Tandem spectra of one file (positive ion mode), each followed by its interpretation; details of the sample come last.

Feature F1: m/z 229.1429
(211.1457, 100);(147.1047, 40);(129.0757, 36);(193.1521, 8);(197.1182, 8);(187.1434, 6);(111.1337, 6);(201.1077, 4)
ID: Best ion formula, uncertain: C12H21O4+. A better scan would help confirm this. Some main peaks are unassigned, so the spectrum may be mixed. tR 619 s.

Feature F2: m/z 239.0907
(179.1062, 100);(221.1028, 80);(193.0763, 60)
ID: Best ion formula, uncertain: C12H15O5+. A better scan would help confirm this. Some main peaks are unassigned, so the spectrum may be mixed. tR 618 s.

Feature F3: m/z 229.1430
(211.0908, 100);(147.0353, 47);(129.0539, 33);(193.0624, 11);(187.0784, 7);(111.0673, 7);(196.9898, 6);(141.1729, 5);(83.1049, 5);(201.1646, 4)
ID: Best ion formula, uncertain: C12H21O4+. A better scan would help confirm this. Some main peaks are unassigned, so the spectrum may be mixed. tR 618 s.

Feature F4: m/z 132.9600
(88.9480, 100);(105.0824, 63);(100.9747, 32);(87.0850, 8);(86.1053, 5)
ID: Reads as inorganic or metal-containing ion. A better scan would help confirm this. (p = 0.78). tR 619 s.

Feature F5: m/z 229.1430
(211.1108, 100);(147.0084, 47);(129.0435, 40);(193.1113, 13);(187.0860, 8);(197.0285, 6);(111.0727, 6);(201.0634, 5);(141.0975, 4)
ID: Best ion formula, uncertain: C12H21O4+. A better scan would help confirm this. Some main peaks are unassigned, so the spectrum may be mixed. tR 618 s.

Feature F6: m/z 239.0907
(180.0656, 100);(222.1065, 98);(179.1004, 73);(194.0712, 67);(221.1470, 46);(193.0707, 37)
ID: Best ion formula, uncertain: C12H15O5+. A better scan would help confirm this. Some main peaks are unassigned, so the spectrum may be mixed. tR 617 s.

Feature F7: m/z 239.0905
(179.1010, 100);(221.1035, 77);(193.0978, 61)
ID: Best ion formula, uncertain: C12H15O5+. A better scan would help confirm this. Some main peaks are unassigned, so the spectrum may be mixed. tR 619 s.

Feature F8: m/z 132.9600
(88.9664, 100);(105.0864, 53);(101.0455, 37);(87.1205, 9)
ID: Reads as inorganic or metal-containing ion. A better scan would help confirm this. (p = 0.78). tR 618 s.

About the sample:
Species: Homo sapiens
Instrument: LTQ Orbitrap Velos (Thermo Scientific)
Sample: material: maternal plasma
Title: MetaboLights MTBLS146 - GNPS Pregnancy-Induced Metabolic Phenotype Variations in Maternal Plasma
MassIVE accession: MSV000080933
